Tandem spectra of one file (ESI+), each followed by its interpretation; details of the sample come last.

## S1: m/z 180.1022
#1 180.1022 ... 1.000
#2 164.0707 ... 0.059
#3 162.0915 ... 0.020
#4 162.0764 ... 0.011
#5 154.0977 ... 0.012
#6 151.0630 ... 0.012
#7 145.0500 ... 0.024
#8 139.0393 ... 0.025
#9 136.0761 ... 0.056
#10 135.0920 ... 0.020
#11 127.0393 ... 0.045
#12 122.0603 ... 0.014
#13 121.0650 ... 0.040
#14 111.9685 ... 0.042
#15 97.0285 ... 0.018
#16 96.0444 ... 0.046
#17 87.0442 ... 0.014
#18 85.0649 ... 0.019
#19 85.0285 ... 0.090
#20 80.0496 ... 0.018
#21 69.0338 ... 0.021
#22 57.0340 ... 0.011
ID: Precursor loses H2O to 162.0915. Formula candidates: C10H14NO2+ (67% of fragment height). If right, neutral C10H13NO2, [M+H]+. Under C10H14NO2+: assigned ions: 164.0707 C9H10NO2+, 162.0915 C10H12NO+, 136.0761 C8H10NO+, 122.0603 C7H8NO+, 121.0650 C8H9O+, 97.0285 C5H5O2+, 96.0444 C5H6NO+, 87.0442 C4H7O2+, 85.0649 C5H9O+, 85.0285 C4H5O2+, 80.0496 C5H6N+, 69.0338 C4H5O+, 57.0340 C3H5O+. It comes off at 28 s.

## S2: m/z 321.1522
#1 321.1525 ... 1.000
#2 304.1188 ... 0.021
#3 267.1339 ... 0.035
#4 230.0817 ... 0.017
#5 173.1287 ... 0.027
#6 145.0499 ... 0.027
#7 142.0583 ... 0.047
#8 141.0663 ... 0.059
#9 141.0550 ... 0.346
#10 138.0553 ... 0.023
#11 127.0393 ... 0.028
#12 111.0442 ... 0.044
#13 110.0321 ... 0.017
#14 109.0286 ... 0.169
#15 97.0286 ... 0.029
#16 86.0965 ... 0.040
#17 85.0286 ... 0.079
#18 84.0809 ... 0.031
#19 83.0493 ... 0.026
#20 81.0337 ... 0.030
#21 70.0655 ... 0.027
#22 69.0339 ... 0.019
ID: Fragments with one fitting formula: 173.1287 C8H17N2O2+, 141.0663 C6H9N2O2+, 141.0550 C7H9O3+, 138.0553 C7H8NO2+, 127.0393 C6H7O3+, 111.0442 C6H7O2+, 109.0286 C6H5O2+, 97.0286 C5H5O2+, 86.0965 C5H12N+, 85.0286 C4H5O2+, 84.0809 C5H10N+, 83.0493 C5H7O+, 81.0337 C5H5O+, 70.0655 C4H8N+, 69.0339 C4H5O+. It comes off at 28 s.

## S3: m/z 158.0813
#1 158.0813 ... 1.000 <precursor>
#2 146.9617 ... 0.010
#3 141.0742 ... 0.010
#4 140.0710 ... 0.112 <C7H10NO2+>
#5 135.9458 ... 0.021
#6 131.9745 ... 0.018
#7 128.9510 ... 0.043
#8 125.0028 ... 0.052
#9 114.1280 ... 0.010
#10 114.0552 ... 0.012 <C5H8NO2+>
#11 113.9639 ... 0.071
#12 113.0791 ... 0.018
#13 112.1122 ... 0.015
#14 112.0758 ... 0.233 <C6H10NO+>
#15 106.9921 ... 0.051
#16 97.0649 ... 0.017 <C6H9O+>
#17 97.0077 ... 0.021
#18 90.9477 ... 0.013
#19 84.0809 ... 0.020 <C5H10N+>
#20 72.9374 ... 0.013
#21 70.0655 ... 0.014 <C4H8N+>
#22 55.9349 ... 0.027
ID: Likely formula C7H11NO3 ([M+H]+, ion C7H12NO3+). (p = 0.75). It comes off at 28 s.

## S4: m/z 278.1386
#1 278.1386 ... 1.000 <precursor>
#2 260.1493 ... 0.026
#3 260.1279 ... 0.034 <C15H18NO3+>
#4 260.0780 ... 0.147
#5 232.0829 ... 0.109
#6 214.0728 ... 0.024
#7 204.0883 ... 0.024
#8 185.0812 ... 0.024 <C9H13O4+>
#9 143.0706 ... 0.150 <C7H11O3+>
#10 113.0598 ... 0.030 <C6H9O2+>
#11 111.0442 ... 0.037 <C6H7O2+>
#12 101.0598 ... 0.152 <C5H9O2+>
#13 97.0285 ... 0.034 <C5H5O2+>
#14 96.0808 ... 0.026 <C6H10N+>
#15 87.0441 ... 0.047 <C4H7O2+>
#16 85.0285 ... 0.112 <C4H5O2+>
#17 84.0809 ... 0.026 <C5H10N+>
#18 83.0493 ... 0.027 <C5H7O+>
#19 81.0336 ... 0.082 <C5H5O+>
#20 70.0654 ... 0.056 <C4H8N+>
#21 59.0496 ... 0.040 <C3H7O+>
#22 57.0340 ... 0.025 <C3H5O+>
ID: Likely formula C15H19NO4 ([M+H]+, ion C15H20NO4+). (p = 0.79). It comes off at 29 s.

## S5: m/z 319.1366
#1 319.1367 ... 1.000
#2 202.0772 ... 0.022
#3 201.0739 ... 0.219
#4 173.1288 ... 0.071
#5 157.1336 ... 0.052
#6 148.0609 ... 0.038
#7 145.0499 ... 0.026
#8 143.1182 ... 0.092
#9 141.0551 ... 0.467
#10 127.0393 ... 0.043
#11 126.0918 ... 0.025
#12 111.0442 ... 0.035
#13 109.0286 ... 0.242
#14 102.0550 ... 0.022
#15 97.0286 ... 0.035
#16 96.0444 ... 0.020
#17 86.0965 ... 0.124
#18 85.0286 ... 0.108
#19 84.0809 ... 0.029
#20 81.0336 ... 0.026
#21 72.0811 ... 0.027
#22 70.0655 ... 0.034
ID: Fragments with one fitting formula: 173.1288 C8H17N2O2+, 157.1336 C8H17N2O+, 148.0609 C5H10NO4+, 143.1182 C7H15N2O+, 141.0551 C7H9O3+, 127.0393 C6H7O3+, 126.0918 C7H12NO+, 111.0442 C6H7O2+, 109.0286 C6H5O2+, 97.0286 C5H5O2+, 86.0965 C5H12N+, 85.0286 C4H5O2+, 84.0809 C5H10N+, 81.0336 C5H5O+, 72.0811 C4H10N+, 70.0655 C4H8N+. Commonly read as 86.0965 (leucine or isoleucine immonium), though other structures fit. It comes off at 29 s.

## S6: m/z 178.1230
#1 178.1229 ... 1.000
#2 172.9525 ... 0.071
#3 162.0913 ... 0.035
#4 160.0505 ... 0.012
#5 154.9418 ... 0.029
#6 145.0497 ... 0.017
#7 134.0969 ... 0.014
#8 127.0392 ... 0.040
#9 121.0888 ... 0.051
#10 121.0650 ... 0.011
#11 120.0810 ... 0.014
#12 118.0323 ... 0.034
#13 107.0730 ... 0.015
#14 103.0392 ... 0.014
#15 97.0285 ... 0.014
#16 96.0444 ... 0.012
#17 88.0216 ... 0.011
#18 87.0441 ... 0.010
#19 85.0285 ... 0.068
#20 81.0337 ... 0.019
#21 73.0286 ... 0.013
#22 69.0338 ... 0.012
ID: Fragments with one fitting formula: 134.0969 C9H12N+, 121.0650 C8H9O+, 120.0810 C8H10N+, 96.0444 C5H6NO+, 81.0337 C5H5O+, 69.0338 C4H5O+. Commonly read as 120.0810 (phenylalanine immonium), though other structures fit. It comes off at 29 s.

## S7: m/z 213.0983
#1 213.0966 ... 0.062 <precursor>
#2 198.0766 ... 0.218
#3 196.0974 ... 0.040
#4 196.0610 ... 0.026
#5 195.1133 ... 0.106
#6 195.0769 ... 0.044
#7 186.1072 ... 0.073
#8 185.1037 ... 1.000 <C7H13N4O2+>
#9 177.1025 ... 0.081
#10 170.0800 ... 0.404 <C6H10N4O2+•>
#11 168.0658 ... 0.042
#12 167.0817 ... 0.042
#13 149.0711 ... 0.034
#14 126.0552 ... 0.092 <C6H8NO2+>
#15 122.0603 ... 0.032
#16 121.0763 ... 0.030
#17 116.0708 ... 0.224 <C5H10NO2+>
#18 110.0603 ... 0.032
#19 95.0492 ... 0.030
#20 87.0442 ... 0.076 <C4H7O2+>
#21 72.0811 ... 0.119 <C4H10N+>
#22 70.0654 ... 0.069 <C4H8N+>
ID: [M+H]+ of C8H12N4O3; best candidate, uncertain: CN(C=O)c1c(N)n(C)c(=O)n(C)c1=O. Likely class: Diazines. (p = 0.62). It comes off at 30 s.
Possible structures for C8H12N4O3 [M+H]+ (probability): CN(C=O)c1c(N)n(C)c(=O)n(C)c1=O (0.62); other (0.38)

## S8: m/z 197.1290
#1 197.1290 ... 1.000 <precursor>
#2 181.0976 ... 0.029 <C9H13N2O2+>
#3 180.0659 ... 0.101
#4 178.0866 ... 0.066
#5 171.0879 ... 0.055
#6 170.0813 ... 0.043
#7 152.0708 ... 0.130 <C8H10NO2+>
#8 151.0868 ... 0.070 <C8H11N2O+>
#9 150.0916 ... 0.035 <C9H12NO+>
#10 145.0498 ... 0.034
#11 127.0393 ... 0.046
#12 124.0759 ... 0.051 <C7H10NO+>
#13 101.0598 ... 0.087 <C5H9O2+>
#14 100.0758 ... 0.048 <C5H10NO+>
#15 98.0795 ... 0.028
#16 97.0761 ... 0.466 <C5H9N2+>
#17 96.0444 ... 0.032 <C5H6NO+>
#18 85.0285 ... 0.101 <C4H5O2+>
#19 83.0493 ... 0.032 <C5H7O+>
#20 81.0337 ... 0.417 <C5H5O+>
#21 70.0655 ... 0.037 <C4H8N+>
#22 55.0548 ... 0.074 <C4H7+>
ID: Ion formula probably C10H17N2O2+. (p = 0.59). It comes off at 31 s.

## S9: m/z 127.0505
#1 127.0504 ... 1.000 <precursor>
#2 111.0442 ... 0.016
#3 111.0272 ... 0.015
#4 110.0238 ... 0.278 <C5H4NO2+>
#5 109.0398 ... 0.075 <C5H5N2O+>
#6 109.0286 ... 0.034
#7 108.0445 ... 0.026
#8 105.0034 ... 0.034
#9 102.9704 ... 0.025
#10 100.0758 ... 0.047
#11 100.0244 ... 0.049
#12 86.9928 ... 0.020
#13 85.0648 ... 0.015
#14 84.9598 ... 0.147
#15 84.0445 ... 0.078 <C4H6NO+>
#16 82.0653 ... 0.066
#17 82.0289 ... 0.018 <C4H4NO+>
#18 81.0700 ... 0.035
#19 81.0336 ... 0.027
#20 71.0494 ... 0.014 <C4H7O+>
#21 69.0338 ... 0.021 <C4H5O+>
#22 56.0497 ... 0.019 <C3H6N+>
ID: Likely Thymine, Cc1cnc(O)nc1O (C5H6N2O2, [M+H]+). Likely class: Diazines. (p = 0.85). It comes off at 31 s.
Possible structures for C5H6N2O2 [M+H]+ (probability): Thymine, Cc1cnc(O)nc1O (0.85); other (0.15)

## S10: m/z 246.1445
#1 246.1443 ... 1.000 <precursor>
#2 229.1184 ... 0.243 <C10H17N2O4+>
#3 212.0921 ... 0.458
#4 200.1398 ... 0.139 <C9H18N3O2+>
#5 200.1287 ... 0.080
#6 187.1081 ... 0.250 <C8H15N2O3+>
#7 183.1133 ... 0.071 <C9H15N2O2+>
#8 168.1021 ... 0.083 <C9H14NO2+>
#9 166.0865 ... 0.455 <C9H12NO2+>
#10 143.1181 ... 0.095 <C7H15N2O+>
#11 141.1026 ... 0.329 <C7H13N2O+>
#12 132.1022 ... 0.120 <C6H14NO2+>
#13 118.0865 ... 0.241 <C5H12NO2+>
#14 110.0238 ... 0.088 <C5H4NO2+>
#15 104.0707 ... 0.133 <C4H10NO2+>
#16 101.0598 ... 0.268 <C5H9O2+>
#17 100.0758 ... 0.364 <C5H10NO+>
#18 98.0238 ... 0.107 <C4H4NO2+>
#19 87.0554 ... 0.254 <C3H7N2O+>
#20 87.0442 ... 0.090 <C4H7O2+>
#21 86.0965 ... 0.292 <C5H12N+>
#22 69.0702 ... 0.078 <C5H9+>
ID: Likely formula C10H19N3O4 ([M+H]+, ion C10H20N3O4+). (p = 0.99). It comes off at 32 s.
Possible structures for C10H19N3O4 [M+H]+ (probability): Asparaginyl-Isoleucine, CCC(C)C(NC(=O)C(N)CC(N)=O)C(=O)O (0.06); Asn-Leu, CC(C)CC(NC(=O)C(N)CC(N)=O)C(=O)O (0.05); other (0.89)

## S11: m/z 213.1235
#1 213.1236 ... 0.922 <precursor>
#2 198.0765 ... 0.258
#3 196.0973 ... 0.153 <C10H14NO3+>
#4 195.1231 ... 0.353
#5 195.1133 ... 0.993 <C10H15N2O2+>
#6 185.1037 ... 1.000
#7 177.1025 ... 0.715 <C10H13N2O+>
#8 170.0800 ... 0.272
#9 168.0657 ... 0.090 <C8H10NO3+>
#10 167.0818 ... 0.117 <C8H11N2O2+>
#11 159.0916 ... 0.092 <C10H11N2+>
#12 136.0759 ... 0.109 <C8H10NO+>
#13 133.0862 ... 0.264 <C6H13O3+>
#14 133.0762 ... 0.091 <C8H9N2+>
#15 126.0552 ... 0.163 <C6H8NO2+>
#16 121.0762 ... 0.125 <C7H9N2+>
#17 116.0708 ... 0.852 <C5H10NO2+>
#18 102.0551 ... 0.100 <C4H8NO2+>
#19 89.0598 ... 0.548 <C4H9O2+>
#20 87.0442 ... 0.109 <C4H7O2+>
#21 72.0811 ... 0.419 <C4H10N+>
#22 70.0654 ... 0.166 <C4H8N+>
ID: Likely formula C10H16N2O3 ([M+H]+, ion C10H17N2O3+). (p = 0.96). It comes off at 32 s.
Possible structures for C10H16N2O3 [M+H]+ (probability): OCCc1cnc(CCO)c(CCO)n1 (in silico) (0.16); other (0.84)

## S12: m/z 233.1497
#1 233.1495 ... 0.132 <precursor>
#2 216.1233 ... 0.063 <C10H18NO4+>
#3 215.1392 ... 0.058 <C10H19N2O3+>
#4 211.9408 ... 0.051
#5 193.9305 ... 0.119
#6 188.1479 ... 0.034
#7 187.1445 ... 0.257 <C9H19N2O2+>
#8 174.1128 ... 0.040
#9 172.0970 ... 0.044 <C8H14NO3+>
#10 156.1020 ... 0.047 <C8H14NO2+>
#11 135.0920 ... 0.044 <C8H11N2+>
#12 132.1022 ... 0.321 <C6H14NO2+>
#13 125.0236 ... 0.036
#14 111.0442 ... 0.046 <C6H7O2+>
#15 101.0711 ... 0.062 <C4H9N2O+>
#16 101.0599 ... 0.054 <C5H9O2+>
#17 86.0965 ... 0.250 <C5H12N+>
#18 84.0445 ... 0.030
#19 75.0636 ... 0.032
#20 74.0603 ... 1.000 <C3H8NO+>
#21 58.0656 ... 0.037
#22 56.0500 ... 0.094 <C3H6N+>
ID: Likely formula C10H20N2O4 ([M+H]+, ion C10H21N2O4+). Likely class: Carboxylic acids and derivatives. (p = 0.95). It comes off at 33 s.
Possible structures for C10H20N2O4 [M+H]+ (probability): Threonylleucine, CC(C)CC(NC(=O)C(N)C(C)O)C(=O)O (0.30); Thr-Ile, CCC(C)C(NC(=O)C(N)C(C)O)C(=O)O (0.10); other (0.60)

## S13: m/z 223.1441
#1 223.1442 ... 1.000 <precursor>
#2 206.1178 ... 0.033 <C12H16NO2+>
#3 206.0927 ... 0.075
#4 206.0815 ... 0.044
#5 178.0866 ... 0.189 <C10H12NO2+>
#6 178.0501 ... 0.057
#7 177.9568 ... 0.045
#8 172.9524 ... 0.033
#9 162.0551 ... 0.152
#10 155.9747 ... 0.053
#11 152.0707 ... 0.042 <C8H10NO2+>
#12 150.0914 ... 0.035 <C9H12NO+>
#13 138.0665 ... 0.049
#14 137.1079 ... 0.036 <C8H13N2+>
#15 132.0810 ... 0.041 <C9H10N+>
#16 125.0711 ... 0.038 <C6H9N2O+>
#17 123.0919 ... 0.401 <C7H11N2+>
#18 101.0598 ... 0.266 <C5H9O2+>
#19 87.0441 ... 0.042 <C4H7O2+>
#20 86.0601 ... 0.069 <C4H8NO+>
#21 83.0493 ... 0.064 <C5H7O+>
#22 55.0547 ... 0.132 <C4H7+>
ID: The ion is C12H19N2O2+. A better scan would help confirm this. (p = 0.97). It comes off at 33 s.

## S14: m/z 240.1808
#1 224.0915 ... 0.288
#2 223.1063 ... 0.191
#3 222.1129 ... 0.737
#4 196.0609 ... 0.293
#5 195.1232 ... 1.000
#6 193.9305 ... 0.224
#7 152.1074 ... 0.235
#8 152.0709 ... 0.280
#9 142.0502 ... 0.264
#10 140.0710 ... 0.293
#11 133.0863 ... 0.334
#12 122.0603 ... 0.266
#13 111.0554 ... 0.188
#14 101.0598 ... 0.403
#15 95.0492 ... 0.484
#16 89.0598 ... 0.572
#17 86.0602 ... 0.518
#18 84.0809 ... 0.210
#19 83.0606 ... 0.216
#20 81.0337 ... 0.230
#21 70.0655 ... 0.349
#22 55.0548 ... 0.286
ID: The ion is C10H26NO5+. A better scan would help confirm this. It comes off at 34 s.

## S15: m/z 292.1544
#1 292.1542 ... 1.000 <precursor>
#2 274.1436 ... 0.133 <C16H20NO3+>
#3 274.1084 ... 0.032
#4 268.8913 ... 0.081
#5 250.8800 ... 0.029
#6 247.1075 ... 0.036
#7 239.0916 ... 0.138
#8 228.1229 ... 0.029 <C11H18NO4+>
#9 221.0808 ... 0.042 <C12H13O4+>
#10 191.1182 ... 0.129
#11 191.0708 ... 0.046 <C11H11O3+>
#12 173.0601 ... 0.031 <C11H9O2+>
#13 160.0605 ... 0.181 <C6H10NO4+>
#14 150.0917 ... 0.036 <C9H12NO+>
#15 132.0657 ... 0.068 <C5H10NO3+>
#16 131.0705 ... 0.030 <C6H11O3+>
#17 123.0443 ... 0.084 <C7H7O2+>
#18 111.0443 ... 0.082 <C6H7O2+>
#19 84.0809 ... 0.046 <C5H10N+>
#20 81.0336 ... 0.060 <C5H5O+>
#21 70.0654 ... 0.040 <C4H8N+>
#22 58.0656 ... 0.270 <C3H8N+>
ID: Ion formula probably C16H22NO4+. A better scan would help confirm this. (p = 0.83). It comes off at 34 s.

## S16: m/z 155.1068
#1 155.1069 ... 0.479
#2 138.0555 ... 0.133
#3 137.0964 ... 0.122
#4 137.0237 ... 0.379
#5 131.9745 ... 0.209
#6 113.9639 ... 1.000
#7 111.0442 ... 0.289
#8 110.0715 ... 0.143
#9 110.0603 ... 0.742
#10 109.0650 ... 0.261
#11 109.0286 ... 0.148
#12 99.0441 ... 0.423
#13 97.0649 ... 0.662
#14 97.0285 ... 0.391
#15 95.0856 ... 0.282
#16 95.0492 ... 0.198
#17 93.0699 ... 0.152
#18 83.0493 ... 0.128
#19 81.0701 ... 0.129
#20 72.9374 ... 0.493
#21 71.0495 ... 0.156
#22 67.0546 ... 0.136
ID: Likely formula C9H14O2 ([M+H]+, ion C9H15O2+). It comes off at 36 s.

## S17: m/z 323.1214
#1 323.1208 ... 1.000 <precursor>
#2 306.1330 ... 0.070
#3 286.1289 ... 0.054 <C13H20NO6+>
#4 262.1189 ... 0.156
#5 258.1334 ... 0.069 <C12H20NO5+>
#6 244.1077 ... 0.061
#7 236.1272 ... 0.052
#8 226.0684 ... 0.098 <C8H13NNaO5+>
#9 206.0809 ... 0.062 <C11H12NO3+>
#10 194.0814 ... 0.069 <C10H12NO3+>
#11 148.0756 ... 0.067 <C9H10NO+>
#12 139.0390 ... 0.051 <C7H7O3+>
#13 125.0235 ... 0.132 <C6H5O3+>
#14 116.0704 ... 0.078 <C5H10NO2+>
#15 111.0443 ... 0.129 <C6H7O2+>
#16 101.0596 ... 0.062 <C5H9O2+>
#17 96.0444 ... 0.054 <C5H6NO+>
#18 84.0807 ... 0.107 <C5H10N+>
#19 84.0444 ... 0.052 <C4H6NO+>
#20 83.0491 ... 0.064 <C5H7O+>
#21 81.0336 ... 0.190 <C5H5O+>
#22 70.0655 ... 0.126 <C4H8N+>
ID: Ion formula probably C13H20N2NaO6+. Another ion of the same compound would help confirm this. (p = 0.78). It comes off at 36 s.

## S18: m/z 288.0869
#1 288.0868 ... 1.000 <precursor>
#2 272.0919 ... 0.149
#3 270.0760 ... 0.295 <C15H12NO4+>
#4 253.0698 ... 0.088
#5 244.0967 ... 0.192 <C14H14NO3+>
#6 163.0391 ... 0.165 <C9H7O3+>
#7 154.0864 ... 0.279
#8 144.1022 ... 0.402
#9 143.1181 ... 0.126
#10 142.0861 ... 0.079
#11 127.0393 ... 0.230 <C6H7O3+>
#12 126.0916 ... 0.206
#13 126.0551 ... 0.092 <C6H8NO2+>
#14 116.0707 ... 0.123
#15 111.0441 ... 0.140 <C6H7O2+>
#16 108.0445 ... 0.271 <C6H6NO+>
#17 101.0597 ... 0.082 <C5H9O2+>
#18 86.0965 ... 0.319
#19 84.0808 ... 0.162
#20 81.0337 ... 0.199 <C5H5O+>
#21 72.0811 ... 0.085
#22 70.0655 ... 0.169 <C4H8N+>
ID: Likely formula C15H13NO5 ([M+H]+, ion C15H14NO5+). (p = 0.81). It comes off at 36 s.
Possible structures for C15H13NO5 [M+H]+ (probability): N,3-bis(3,4-dihydroxyphenyl)prop-2-enamide, O=C(C=Cc1ccc(O)c(O)c1)Nc1ccc(O)c(O)c1 (0.18); other (0.82)

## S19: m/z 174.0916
#1 174.0916 ... 1.000 <precursor>
#2 157.0496 ... 0.008
#3 155.1067 ... 0.006
#4 146.0965 ... 0.006 <C10H12N+>
#5 144.0812 ... 0.007 <C10H10N+>
#6 128.1072 ... 0.013
#7 127.0392 ... 0.006
#8 125.0027 ... 0.006
#9 101.0962 ... 0.013
#10 99.0442 ... 0.009
#11 97.0649 ... 0.011 <C6H9O+>
#12 97.0285 ... 0.005
#13 87.0441 ... 0.009
#14 85.0649 ... 0.011 <C5H9O+>
#15 81.0337 ... 0.106 <C5H5O+>
#16 74.0239 ... 0.039
ID: Ion formula probably C11H12NO+. A better scan would help confirm this. (p = 0.89). It comes off at 37 s.

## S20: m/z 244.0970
#1 244.0970 ... 1.000 <precursor>
#2 226.1076 ... 0.021
#3 200.0924 ... 0.017
#4 197.1290 ... 0.017
#5 182.0817 ... 0.030
#6 154.0865 ... 0.037
#7 137.0601 ... 0.007 <C8H9O2+>
#8 134.0604 ... 0.008 <C8H8NO+>
#9 132.1022 ... 0.022
#10 126.0553 ... 0.033 <C6H8NO2+>
#11 123.0443 ... 0.123 <C7H7O2+>
#12 122.0603 ... 0.052 <C7H8NO+>
#13 112.0758 ... 0.009 <C6H10NO+>
#14 111.0442 ... 0.008 <C6H7O2+>
#15 108.0445 ... 0.090 <C6H6NO+>
#16 101.0599 ... 0.010 <C5H9O2+>
#17 100.1120 ... 0.009
#18 100.0756 ... 0.008
#19 98.0964 ... 0.008
#20 86.0966 ... 0.050
#21 86.0601 ... 0.007 <C4H8NO+>
#22 84.0446 ... 0.030 <C4H6NO+>
ID: Likely formula C14H13NO3 ([M+H]+, ion C14H14NO3+). (p = 0.84). It comes off at 39 s.

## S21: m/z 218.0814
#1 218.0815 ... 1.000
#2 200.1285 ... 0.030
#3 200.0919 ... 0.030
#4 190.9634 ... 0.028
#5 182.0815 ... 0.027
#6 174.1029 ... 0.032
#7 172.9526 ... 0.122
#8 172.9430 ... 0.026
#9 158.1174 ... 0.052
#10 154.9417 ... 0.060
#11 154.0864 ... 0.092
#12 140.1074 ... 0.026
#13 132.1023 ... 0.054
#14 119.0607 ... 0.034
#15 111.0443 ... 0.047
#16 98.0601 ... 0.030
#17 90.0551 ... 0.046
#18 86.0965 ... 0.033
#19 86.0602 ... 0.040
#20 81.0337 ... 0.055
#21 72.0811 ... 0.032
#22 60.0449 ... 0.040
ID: Ion formula probably C12H12NO3+. Possibly formed in the source. It comes off at 40 s.

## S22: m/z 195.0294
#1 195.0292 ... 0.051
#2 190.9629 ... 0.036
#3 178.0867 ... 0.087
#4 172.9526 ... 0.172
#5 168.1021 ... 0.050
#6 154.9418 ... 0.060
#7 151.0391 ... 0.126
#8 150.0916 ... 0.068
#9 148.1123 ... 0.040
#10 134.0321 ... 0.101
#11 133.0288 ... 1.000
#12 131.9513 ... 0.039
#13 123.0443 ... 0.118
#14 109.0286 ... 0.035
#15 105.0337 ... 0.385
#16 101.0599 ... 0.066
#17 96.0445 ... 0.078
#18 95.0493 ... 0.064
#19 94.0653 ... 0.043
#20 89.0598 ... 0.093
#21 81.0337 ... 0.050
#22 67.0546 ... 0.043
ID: Precursor loses CO2 to 151.0391. Formula candidates: C9H7O5+ (47% of fragment height). If right, neutral C9H6O5, [M+H]+. Under C9H7O5+: fragment formulas: 151.0391 C8H7O3+, 133.0288 C8H5O2+, 123.0443 C7H7O2+, 105.0337 C7H5O+, 95.0493 C6H7O+, 81.0337 C5H5O+. It comes off at 41 s.
